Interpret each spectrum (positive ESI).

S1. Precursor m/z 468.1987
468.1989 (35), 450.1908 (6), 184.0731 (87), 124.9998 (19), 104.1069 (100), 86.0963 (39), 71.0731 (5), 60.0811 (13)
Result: Ranked ion formulas (unconfirmed): C19H35NO10P+ (80% of fragment height); C24H31NNaO7+ (77% of fragment height). Under C19H35NO10P+: peaks explained: 124.9998 C2H6O4P+, 104.1069 C5H14NO+, 86.0963 C5H12N+, 60.0811 C3H10N+. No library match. Eluted at 230 s.

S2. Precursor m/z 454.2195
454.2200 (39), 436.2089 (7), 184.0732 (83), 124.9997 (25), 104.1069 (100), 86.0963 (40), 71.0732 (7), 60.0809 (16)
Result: Tentatively the lipid LPC 11:2;O2 (C19H36NO9P, [M+H]+). Eluted at 231 s.
Annotated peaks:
- 60.0809 C3H10N+
- 86.0963 C5H12N+
- 104.1069 C5H14NO+
- 124.9997 C2H6O4P+
- 436.2089 C19H35NO8P+ loss of H2O
- 454.2200 C19H37NO9P+ precursor

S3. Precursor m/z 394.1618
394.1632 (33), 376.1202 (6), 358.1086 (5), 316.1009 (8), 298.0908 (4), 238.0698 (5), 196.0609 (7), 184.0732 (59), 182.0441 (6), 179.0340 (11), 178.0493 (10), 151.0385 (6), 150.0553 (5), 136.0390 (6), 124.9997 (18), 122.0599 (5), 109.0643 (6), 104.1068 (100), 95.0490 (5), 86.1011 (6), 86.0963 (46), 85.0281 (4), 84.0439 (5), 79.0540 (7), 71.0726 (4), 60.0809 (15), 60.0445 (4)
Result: Fragments with one fitting formula: 122.0599 C7H8NO+, 109.0643 C7H9O+, 104.1068 C5H14NO+, 95.0490 C6H7O+, 86.0963 C5H12N+, 84.0439 C4H6NO+, 79.0540 C6H7+, 60.0809 C3H10N+. Often a marker: 104.1068 (choline); isomers are possible. Ranked ion formulas (unconfirmed): C16H29NO8P+ (82% of fragment height); C21H25NNaO5+ (82% of fragment height). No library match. Eluted at 205 s.

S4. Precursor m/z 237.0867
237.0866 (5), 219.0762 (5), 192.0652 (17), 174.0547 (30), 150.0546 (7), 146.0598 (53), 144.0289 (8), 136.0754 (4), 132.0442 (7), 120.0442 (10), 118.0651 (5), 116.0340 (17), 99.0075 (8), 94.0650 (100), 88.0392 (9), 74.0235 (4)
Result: [M+H]+ of C11H12N2O4; best candidate, uncertain: 4-(2-aminophenyl)-2-formamido-4-oxobutanoic acid, Nc1ccccc1C(=O)CC(NC=O)C(=O)O. Likely class: Organooxygen compounds. Eluted at 230 s.
Annotated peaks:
- 74.0235 C2H4NO2+
- 88.0392 C3H6NO2+
- 94.0650 C6H8N+
- 99.0075 C4H3O3+
- 116.0340 C4H6NO3+
- 118.0651 C8H8N+
- 120.0442 C7H6NO+
- 132.0442 C8H6NO+
- 136.0754 C8H10NO+
- 144.0289 C5H6NO4+ loss of C6H7N
- 146.0598 C9H8NO+ loss of C2H5NO3
- 150.0546 C8H8NO2+ loss of C3H5NO2
- 174.0547 C10H8NO2+ loss of CH5NO2
- 192.0652 C10H10NO3+ loss of CH3NO
- 219.0762 C11H11N2O3+ loss of H2O
- 237.0866 C11H13N2O4+ precursor
Possible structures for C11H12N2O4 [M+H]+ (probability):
- 0.53 4-(2-aminophenyl)-2-formamido-4-oxobutanoic acid, Nc1ccccc1C(=O)CC(NC=O)C(=O)O
- 0.10 Formylkynurenine, NC(CC(=O)c1ccccc1NC=O)C(=O)O
- 0.37 something else

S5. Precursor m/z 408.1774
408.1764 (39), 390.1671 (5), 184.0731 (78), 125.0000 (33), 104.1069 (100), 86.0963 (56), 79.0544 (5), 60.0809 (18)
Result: Ranked ion formulas (unconfirmed): C17H31NO8P+ (85% of fragment height); C22H27NNaO5+ (85% of fragment height). Top candidate: [M+H]+ of C17H30NO8P. Under C17H31NO8P+: assigned ions: 390.1671 C17H29NO7P+, 125.0000 C2H6O4P+, 104.1069 C5H14NO+, 86.0963 C5H12N+, 79.0544 C6H7+, 60.0809 C3H10N+. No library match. Eluted at 226 s.

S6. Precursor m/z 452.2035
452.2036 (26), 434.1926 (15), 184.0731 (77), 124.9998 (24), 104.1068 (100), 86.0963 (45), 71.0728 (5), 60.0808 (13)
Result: Ion formula probably C19H35NO9P+. Likely class: Glycerophospholipids. Eluted at 226 s.
Annotated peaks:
- 60.0808 C3H10N+
- 86.0963 C5H12N+
- 104.1068 C5H14NO+
- 124.9998 C2H6O4P+
- 434.1926 C19H33NO8P+ loss of H2O
- 452.2036 C19H35NO9P+ precursor

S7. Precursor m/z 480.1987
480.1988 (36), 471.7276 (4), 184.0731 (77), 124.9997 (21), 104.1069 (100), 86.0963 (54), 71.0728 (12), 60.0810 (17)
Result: Ranked ion formulas (unconfirmed): C25H31NNaO7+ (84% of fragment height); C22H35KNO8+ (84% of fragment height). Top candidate: [M+Na]+ of C25H31NO7. Under C25H31NNaO7+: assigned ions: 104.1069 C5H14NO+, 86.0963 C5H12N+, 60.0810 C3H10N+. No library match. Eluted at 216 s.

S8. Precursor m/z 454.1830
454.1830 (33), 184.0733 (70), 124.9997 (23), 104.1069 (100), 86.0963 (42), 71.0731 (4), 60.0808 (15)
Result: Ion formula probably C18H33NO10P+. Eluted at 211 s.
Annotated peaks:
- 60.0808 C3H10N+
- 86.0963 C5H12N+
- 104.1069 C5H14NO+
- 124.9997 C2H6O4P+
- 454.1830 C18H33NO10P+ precursor

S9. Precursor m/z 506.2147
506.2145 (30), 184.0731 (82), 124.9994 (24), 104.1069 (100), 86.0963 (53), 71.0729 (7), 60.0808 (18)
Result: Fragments with one fitting formula: 104.1069 C5H14NO+, 86.0963 C5H12N+, 60.0808 C3H10N+. Often a marker: 104.1069 (choline); isomers are possible. Ranked ion formulas (unconfirmed): C22H37NO10P+ (93% of fragment height); C27H33NNaO7+ (93% of fragment height). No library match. Eluted at 245 s.

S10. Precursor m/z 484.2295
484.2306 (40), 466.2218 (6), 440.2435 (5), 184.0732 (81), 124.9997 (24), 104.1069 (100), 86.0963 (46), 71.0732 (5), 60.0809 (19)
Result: C20H39NO10P+; most likely C20H38NO10P as [M+H]+. No structure assigned. Likely class: Glycerophospholipids. Eluted at 256 s.
Annotated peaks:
- 60.0809 C3H10N+
- 86.0963 C5H12N+
- 104.1069 C5H14NO+
- 124.9997 C2H6O4P+
- 484.2306 C20H39NO10P+ precursor
Possible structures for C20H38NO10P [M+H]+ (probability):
- 0.04 CCCCCC(=O)OCC(COP(=O)([O-])OCC[N+](C)(C)C)OC(=O)CCCCC(=O)O (in silico)
- 0.04 CCCCCCC(=O)OCC(COP(=O)([O-])OCC[N+](C)(C)C)OC(=O)CCCC(=O)O (in silico)
- 0.03 CCCCCC(=O)OC(COC(=O)CCCCC(=O)O)COP(=O)([O-])OCC[N+](C)(C)C (in silico)
- 0.89 something else

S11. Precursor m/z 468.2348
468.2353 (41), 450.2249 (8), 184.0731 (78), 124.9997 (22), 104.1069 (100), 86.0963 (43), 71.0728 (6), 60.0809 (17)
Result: Tentatively the lipid LPC 12:2;O2 (C20H38NO9P, [M+H]+). Eluted at 250 s.
Annotated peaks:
- 60.0809 C3H10N+
- 86.0963 C5H12N+
- 104.1069 C5H14NO+
- 124.9997 C2H6O4P+
- 450.2249 C20H37NO8P+ loss of H2O
- 468.2353 C20H39NO9P+ precursor

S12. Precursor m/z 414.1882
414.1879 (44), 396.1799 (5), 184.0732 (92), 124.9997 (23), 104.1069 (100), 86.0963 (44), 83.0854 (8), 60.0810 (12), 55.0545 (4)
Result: Tentatively the lipid LPC 8:1;O2 (C16H32NO9P, [M+H]+). Eluted at 216 s.
Annotated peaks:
- 55.0545 C4H7+
- 60.0810 C3H10N+
- 83.0854 C6H11+
- 86.0963 C5H12N+
- 104.1069 C5H14NO+
- 124.9997 C2H6O4P+
- 414.1879 C16H33NO9P+ precursor

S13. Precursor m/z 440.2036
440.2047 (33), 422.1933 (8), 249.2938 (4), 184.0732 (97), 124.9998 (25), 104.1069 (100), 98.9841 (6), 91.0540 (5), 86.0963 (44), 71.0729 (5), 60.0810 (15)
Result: Ranked ion formulas (unconfirmed): C18H35NO9P+ (83% of fragment height); C23H31NNaO6+ (83% of fragment height). Top candidate: [M+H]+ of C18H34NO9P. Under C18H35NO9P+: fragments: 422.1933 C18H33NO8P+, 124.9998 C2H6O4P+, 104.1069 C5H14NO+, 98.9841 H4O4P+, 91.0540 C7H7+, 86.0963 C5H12N+, 60.0810 C3H10N+. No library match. Eluted at 210 s.

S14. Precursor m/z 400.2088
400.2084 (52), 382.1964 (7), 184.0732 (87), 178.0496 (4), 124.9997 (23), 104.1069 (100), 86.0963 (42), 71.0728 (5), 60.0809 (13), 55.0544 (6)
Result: Tentatively the lipid LPC 8:0;O (C16H34NO8P, [M+H]+). Eluted at 221 s.
Annotated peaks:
- 55.0544 C4H7+
- 60.0809 C3H10N+
- 86.0963 C5H12N+
- 104.1069 C5H14NO+
- 124.9997 C2H6O4P+
- 178.0496 C9H8NO3+
- 400.2084 C16H35NO8P+ precursor

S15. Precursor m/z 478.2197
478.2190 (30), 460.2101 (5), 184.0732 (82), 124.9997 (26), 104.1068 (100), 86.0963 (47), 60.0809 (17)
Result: Ranked ion formulas (unconfirmed): C21H37NO9P+ (98% of fragment height); C26H33NNaO6+ (96% of fragment height). Top candidate: [M+H]+ of C21H36NO9P. Under C21H37NO9P+: assigned ions: 460.2101 C21H35NO8P+, 124.9997 C2H6O4P+, 104.1068 C5H14NO+, 86.0963 C5H12N+, 60.0809 C3H10N+. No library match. Eluted at 249 s.

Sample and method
Source: Mus musculus
Acquired on: Q Exactive
Preparation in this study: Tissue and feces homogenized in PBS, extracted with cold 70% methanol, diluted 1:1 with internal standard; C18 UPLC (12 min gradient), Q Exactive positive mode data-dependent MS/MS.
Sample: material: blood serum; extract: 70% methanol
Project: BAAT knockout mouse metabolome
Repository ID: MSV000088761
